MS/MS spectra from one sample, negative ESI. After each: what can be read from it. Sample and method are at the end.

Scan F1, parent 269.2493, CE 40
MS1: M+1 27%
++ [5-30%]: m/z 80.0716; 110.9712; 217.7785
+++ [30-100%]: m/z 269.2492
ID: Ion formula C17H33O2-; adduct and structure open. Retention time: 290 s.

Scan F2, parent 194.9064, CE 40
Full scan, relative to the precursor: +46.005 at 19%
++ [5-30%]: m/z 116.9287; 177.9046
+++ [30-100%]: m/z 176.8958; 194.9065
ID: Reads as inorganic or metal-containing ion. Estimated probability 0.80. Retention time: 291 s.

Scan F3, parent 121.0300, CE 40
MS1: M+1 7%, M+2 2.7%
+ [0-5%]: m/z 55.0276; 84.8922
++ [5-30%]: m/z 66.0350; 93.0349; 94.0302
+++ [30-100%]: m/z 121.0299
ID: Mass differences fit CO to 93.0349. C7H5O2-; most likely C7H6O2 as [M-H]-. No structure assigned. Retention time: 292 s.

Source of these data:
Organism: Mus musculus
Acquired on: Thermo Q Exactive HF hybrid Orbitrap
Run details: genotype: wild type; material: anterior cingulate cortex; strain: C57 (wild-type control for Shank3b); treatment: WT; chromatography: Reversed phase; Thermo Hypersil GOLD aQ (100 x 2.1mm,1.9um); sample source: Anterior Cingulate Cortex
Title: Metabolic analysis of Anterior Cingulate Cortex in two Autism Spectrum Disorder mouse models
